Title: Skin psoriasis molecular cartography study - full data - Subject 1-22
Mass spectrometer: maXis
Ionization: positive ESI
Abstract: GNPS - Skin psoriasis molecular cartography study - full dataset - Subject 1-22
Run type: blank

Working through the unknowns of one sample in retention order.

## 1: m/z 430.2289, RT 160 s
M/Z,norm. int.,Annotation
89.0600,63,C4H9O2+
99.0445,588,C5H7O2+
103.0392,349,C4H7O3+
103.0750,127,C5H11O2+
117.0548,283,C5H9O3+
133.0875,145,
147.0679,71,
147.1014,52,C7H15O3+
161.0825,120,C10H11NO+•
177.1137,92,C11H15NO+•
191.0917,46,C8H15O5+
205.1057,146,C9H17O5+
235.1196,57,
249.1372,54,
293.1541,61,
337.1852,132,C15H29O8+ (C2H7NO3 lost)
349.1861,165,C16H29O8+ (CH7NO3 lost)
350.1904,57,
355.1976,78,C15H31O9+ (C2H5NO2 lost)
367.1968,783,C16H31O9+ (CH5NO2 lost)
368.1992,170,
385.2076,335,C16H33O10+ (CH3NO lost)
386.2131,55,
411.2199,51,
413.2009,461,C17H33O11+ (NH3 lost)
414.2061,84,
415.2539,183,
430.2276,999,precursor
Interpretation: Likely formula C17H32O11 ([M+NH4]+, ion C17H36NO11+). (p = 0.85)

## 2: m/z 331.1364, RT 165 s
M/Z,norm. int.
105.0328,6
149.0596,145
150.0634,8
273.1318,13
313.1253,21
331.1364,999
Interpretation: Losses from the precursor: H2O to 313.1253. Ranked ion formulas (unconfirmed): C13H24NaO8+ (score 0.73, explains 72%). The first would be C13H24O8 as [M+Na]+. If C13H24NaO8+: peaks explained: 313.1253 C13H22NaO7+, 149.0596 C9H9O2+, 105.0328 C7H5O+. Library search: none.

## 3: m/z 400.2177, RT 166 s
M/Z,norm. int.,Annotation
89.0604,71,C4H9O2+
103.0391,999,C4H7O3+
103.0769,85,
113.0612,73,
117.0935,71,
119.0699,71,C5H11O3+
131.0706,80,C6H11O3+
133.0886,123,
147.0651,157,C6H11O4+
163.1000,68,
175.0927,128,
177.1116,152,C8H17O4+
191.0909,389,C8H15O5+
207.1253,132,C12H17NO2+•
219.1281,63,
235.1174,407,C10H19O6+
251.1516,59,
253.1261,173,C10H21O7+
279.1443,420,C12H23O7+
280.1493,61,
297.1523,97,C12H25O8+
307.1742,209,C14H27O7+ (C2H7NO3 lost)
337.1869,543,C15H29O8+ (CH5NO2 lost)
338.1884,71,
341.1804,196,C14H29O9+ (C2H5NO lost)
365.1791,185,C16H29O9+ (H2O + NH3 lost)
383.1929,226,C16H31O10+ (NH3 lost)
400.2169,576,precursor
Interpretation: Ion formula probably C16H34NO10+. (p = 0.75)

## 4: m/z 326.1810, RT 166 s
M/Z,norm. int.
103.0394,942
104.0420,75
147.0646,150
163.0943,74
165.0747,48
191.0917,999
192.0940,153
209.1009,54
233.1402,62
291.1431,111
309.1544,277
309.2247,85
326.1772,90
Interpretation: Losses from the precursor: NH3 to 309.1544, H2O + NH3 to 291.1431. Ranked ion formulas (unconfirmed): C13H28NO8+ (score 0.72, explains 67%). The first would be C13H24O8 as [M+NH4]+. If C13H28NO8+: fragments: 309.1544 C13H25O8+, 291.1431 C13H23O7+, 209.1009 C8H17O6+, 191.0917 C8H15O5+, 165.0747 C6H13O5+, 147.0646 C6H11O4+, 103.0394 C4H7O3+. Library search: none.

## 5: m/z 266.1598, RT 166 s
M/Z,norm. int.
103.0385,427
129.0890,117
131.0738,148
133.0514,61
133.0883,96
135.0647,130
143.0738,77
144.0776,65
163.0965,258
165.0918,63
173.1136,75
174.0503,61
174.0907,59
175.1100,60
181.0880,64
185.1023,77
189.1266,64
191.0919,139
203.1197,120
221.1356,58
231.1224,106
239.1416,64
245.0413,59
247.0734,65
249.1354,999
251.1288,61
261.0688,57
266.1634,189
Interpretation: Losses from the precursor: H2O + NH3 to 231.1224. Fragments with one fitting formula: 103.0385 C4H7O3+. No formula scored well. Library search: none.

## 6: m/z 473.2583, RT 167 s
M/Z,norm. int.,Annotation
89.0598,195,C4H9O2+
99.0434,610,C5H7O2+
103.0384,472,C4H7O3+
103.0754,88,C5H11O2+
117.0536,255,C5H9O3+
121.0831,78,
133.0862,437,C6H13O3+
161.0802,94,C7H13O4+
177.1147,318,
191.0911,98,C8H15O5+
205.1095,127,
216.1230,72,
221.1388,158,C10H21O5+
247.1173,88,C11H19O6+
341.1820,108,C14H29O9+
381.2124,109,C17H33O9+ (C3H8O3 lost)
393.2091,341,C18H33O9+ (C2H8O3 lost)
399.2238,70,C17H35O10+ (C3H6O2 lost)
411.2206,999,C18H35O10+ (C2H6O2 lost)
412.2252,123,
429.2333,321,C18H37O11+ (C2H4O lost)
430.2324,87,
455.2498,75,C20H39O11+ (H2O lost)
457.2303,299,C19H37O12+ (CH4 lost)
458.2310,140,
459.2797,189,
471.1910,86,
473.2600,422,precursor
Interpretation: Ion formula probably C20H41O12+. (p = 0.83)

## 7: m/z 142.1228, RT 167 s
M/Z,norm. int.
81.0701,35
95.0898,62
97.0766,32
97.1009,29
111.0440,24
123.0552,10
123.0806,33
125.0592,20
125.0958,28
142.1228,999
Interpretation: Composition C8H16NO+; not identified further.

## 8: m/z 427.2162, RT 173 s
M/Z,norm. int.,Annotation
87.0437,65,C4H7O2+
89.0609,73,C4H9O2+
103.0390,999,C4H7O3+
103.0719,87,
131.0732,65,
133.0846,164,C6H13O3+
147.0659,245,C6H11O4+
163.1019,62,
178.1162,58,
191.0909,172,C8H15O5+
235.1177,185,C10H19O6+
263.1530,71,
265.1593,48,
279.1423,78,C12H23O7+
297.1552,195,C12H25O8+
307.1773,47,
313.1852,87,C13H29O8+
314.2129,54,
323.1703,188,C14H27O8+
341.1823,131,C14H29O9+ (C4H6O2 lost)
351.2004,407,C16H31O8+ (C2H4O3 lost)
352.2061,73,
353.1828,48,C15H29O9+ (C3H6O2 lost)
363.2019,71,C17H31O8+ (CH2O2 + H2O lost)
381.2090,123,C17H33O9+ (CH2O2 lost)
382.2143,99,
425.2257,60,
427.2110,83,
Interpretation: Ion formula probably C18H35O11+. (p = 0.54).
Chance of each structure for C18H34O11 [M+H]+: O=C(O)CCOCCOCCOCCOCCOCCOCCOCCC(=O)O (0.20) | COC(=O)CCOCCOCCOCCOCCOCCOCCOCC(=O)O (0.16) | CC(=O)OCCOCCOCCOCCOCCOCCOCCOCC(=O)O (0.13) | other (0.51)

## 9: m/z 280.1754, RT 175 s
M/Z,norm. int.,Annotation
75.0412,42,
103.0760,101,C5H11O2+
115.0756,414,C6H11O2+
117.0902,46,C6H13O2+
131.0701,979,C6H11O3+
132.0774,44,
133.0863,384,C6H13O3+
135.1033,60,
189.1126,109,C9H17O4+ (C3H9NO2 lost)
191.1277,135,C9H19O4+ (C3H7NO2 lost)
219.1548,43,
263.1485,420,C12H23O6+ (NH3 lost)
264.1555,78,
265.1649,999,
280.1733,111,precursor
Interpretation: Likely formula C12H22O6 ([M+NH4]+, ion C12H26NO6+). (p = 0.96)

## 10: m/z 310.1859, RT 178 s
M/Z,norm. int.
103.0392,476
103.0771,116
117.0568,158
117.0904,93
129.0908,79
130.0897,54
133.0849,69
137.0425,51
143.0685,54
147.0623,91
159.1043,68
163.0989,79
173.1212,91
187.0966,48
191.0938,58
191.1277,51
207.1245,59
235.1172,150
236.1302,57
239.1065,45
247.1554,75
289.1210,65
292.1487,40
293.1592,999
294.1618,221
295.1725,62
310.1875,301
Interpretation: Losses from the precursor: NH3 to 293.1592. Ranked ion formulas (unconfirmed): C13H28NO7+ (score 0.68, explains 66%). The first would be C13H24O7 as [M+NH4]+. If C13H28NO7+: fragment formulas: 293.1592 C13H25O7+, 247.1554 C12H23O5+, 235.1172 C10H19O6+, 191.1277 C9H19O4+, 133.0849 C6H13O3+, 129.0908 C7H13O2+, 117.0904 C6H13O2+, 103.0392 C4H7O3+. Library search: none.

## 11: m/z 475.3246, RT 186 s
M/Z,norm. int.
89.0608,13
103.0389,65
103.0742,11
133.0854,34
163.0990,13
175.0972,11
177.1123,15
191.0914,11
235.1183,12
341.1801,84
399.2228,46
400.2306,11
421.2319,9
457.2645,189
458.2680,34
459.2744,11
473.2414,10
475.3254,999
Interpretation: Fragments with one fitting formula: 103.0389 C4H7O3+, 89.0608 C4H9O2+. No formula scored well. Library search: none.

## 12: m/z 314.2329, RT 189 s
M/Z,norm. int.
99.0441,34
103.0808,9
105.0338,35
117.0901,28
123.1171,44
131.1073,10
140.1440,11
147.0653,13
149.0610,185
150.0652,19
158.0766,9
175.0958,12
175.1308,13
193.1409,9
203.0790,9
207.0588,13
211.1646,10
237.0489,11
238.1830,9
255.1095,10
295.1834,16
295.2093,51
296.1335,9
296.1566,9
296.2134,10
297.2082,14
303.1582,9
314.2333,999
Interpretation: Ion formula probably C17H32NO4+. This spectrum alone may not be enough to confirm it.

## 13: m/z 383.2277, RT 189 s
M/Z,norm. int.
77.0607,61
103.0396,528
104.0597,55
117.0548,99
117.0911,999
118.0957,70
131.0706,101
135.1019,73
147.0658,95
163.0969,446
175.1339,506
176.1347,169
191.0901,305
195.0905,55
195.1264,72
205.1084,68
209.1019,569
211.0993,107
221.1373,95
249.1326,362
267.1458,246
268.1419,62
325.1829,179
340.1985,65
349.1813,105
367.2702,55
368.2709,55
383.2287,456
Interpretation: Ranked ion formulas (unconfirmed): C17H35O9+ (score 0.66, explains 78%). The first would be C17H34O9 as [M+H]+. If C17H35O9+: peaks explained: 325.1829 C14H29O8+, 249.1326 C11H21O6+, 221.1373 C10H21O5+, 209.1019 C8H17O6+, 205.1084 C9H17O5+, 191.0901 C8H15O5+, 175.1339 C9H19O3+, 163.0969 C7H15O4+, 147.0658 C6H11O4+, 135.1019 C6H15O3+, 131.0706 C6H11O3+, 117.0911 C6H13O2+, 117.0548 C5H9O3+, 103.0396 C4H7O3+, 77.0607 C3H9O2+. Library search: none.

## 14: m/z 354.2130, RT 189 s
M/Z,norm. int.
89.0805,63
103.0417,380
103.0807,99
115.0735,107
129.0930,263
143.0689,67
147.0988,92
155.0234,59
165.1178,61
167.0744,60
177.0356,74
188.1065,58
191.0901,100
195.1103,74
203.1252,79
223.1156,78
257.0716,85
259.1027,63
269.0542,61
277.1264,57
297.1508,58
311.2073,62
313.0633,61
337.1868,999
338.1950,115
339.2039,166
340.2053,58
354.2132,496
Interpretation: Losses from the precursor: NH3 to 337.1868. No formula scored well. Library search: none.

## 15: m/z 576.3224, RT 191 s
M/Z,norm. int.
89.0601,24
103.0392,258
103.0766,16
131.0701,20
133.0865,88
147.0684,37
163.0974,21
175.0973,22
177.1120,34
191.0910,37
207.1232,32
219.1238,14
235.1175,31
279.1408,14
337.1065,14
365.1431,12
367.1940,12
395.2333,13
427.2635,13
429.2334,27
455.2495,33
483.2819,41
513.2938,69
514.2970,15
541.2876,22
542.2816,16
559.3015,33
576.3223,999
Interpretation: Fragments with one fitting formula: 133.0865 C6H13O3+, 103.0392 C4H7O3+, 89.0601 C4H9O2+. Ranked ion formulas (unconfirmed): C24H50NO14+ (score 0.09, explains 92%). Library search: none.

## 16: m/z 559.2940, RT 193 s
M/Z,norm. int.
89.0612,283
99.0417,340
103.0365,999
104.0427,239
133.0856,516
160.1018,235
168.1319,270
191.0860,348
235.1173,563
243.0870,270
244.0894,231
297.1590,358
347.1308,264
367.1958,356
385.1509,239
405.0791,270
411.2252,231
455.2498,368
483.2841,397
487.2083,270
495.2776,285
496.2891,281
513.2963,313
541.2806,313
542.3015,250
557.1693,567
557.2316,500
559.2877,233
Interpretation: Losses from the precursor: H2O to 541.2806, CH2O2 + H2O to 495.2776. No formula scored well. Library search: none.

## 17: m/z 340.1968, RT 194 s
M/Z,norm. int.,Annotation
87.0428,45,C4H7O2+
89.0586,87,C4H9O2+
103.0750,141,C5H11O2+
107.0690,68,C4H11O3+
117.0564,74,
117.0907,452,C6H13O2+
131.0698,999,C6H11O3+
132.0747,101,
133.0852,52,C6H13O3+
147.1020,111,C7H15O3+
148.1042,46,
163.0741,41,C10H11O2+
165.1114,66,C7H17O4+
175.1326,172,C9H19O3+
189.1110,322,C9H17O4+
193.1045,216,
223.1517,58,
233.1775,68,
305.1532,42,
322.2143,41,
323.1699,579,C14H27O8+ (NH3 lost)
324.1806,95,
338.1100,176,
338.2057,75,
340.1935,117,precursor
Interpretation: Ion formula probably C14H30NO8+. This ion alone may not settle the call. (p = 0.65)

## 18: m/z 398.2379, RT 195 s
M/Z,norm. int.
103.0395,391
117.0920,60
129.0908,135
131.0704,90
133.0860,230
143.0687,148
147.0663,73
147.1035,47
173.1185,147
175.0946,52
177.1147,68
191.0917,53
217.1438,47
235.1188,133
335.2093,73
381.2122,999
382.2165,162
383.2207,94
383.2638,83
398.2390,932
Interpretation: Losses from the precursor: NH3 to 381.2122. Ranked ion formulas (unconfirmed): C17H36NO9+ (score 0.65, explains 75%). The first would be C17H32O9 as [M+NH4]+. If C17H36NO9+: peaks explained: 381.2122 C17H33O9+, 235.1188 C10H19O6+, 217.1438 C11H21O4+, 191.0917 C8H15O5+, 133.0860 C6H13O3+, 131.0704 C6H11O3+, 129.0908 C7H13O2+, 117.0920 C6H13O2+, 103.0395 C4H7O3+. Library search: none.

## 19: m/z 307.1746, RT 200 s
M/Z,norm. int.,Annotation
87.0456,94,
99.0807,620,C6H11O+
100.0863,47,
101.0602,189,C5H9O2+
103.0389,999,C4H7O3+
103.0772,49,
115.0770,56,
117.0915,132,C6H13O2+
119.0774,60,
121.0486,70,C4H9O4+
129.0897,123,C7H13O2+
133.0850,184,C6H13O3+
143.0691,130,C7H11O3+
143.1072,212,C8H15O2+
147.0656,128,C6H11O4+
147.1012,51,C7H15O3+
163.0954,358,C7H15O4+
170.1158,64,
175.1335,132,C9H19O3+
191.0905,513,C8H15O5+
192.0914,56,
203.1265,84,C10H19O4+
209.1011,700,C8H17O6+ (C6H10O lost)
233.1778,55,
249.1319,304,C11H21O6+ (C3H6O lost)
305.1072,50,
305.1367,56,
307.1712,278,precursor
Interpretation: Likely formula C14H26O7 ([M+H]+, ion C14H27O7+). (p = 0.86)
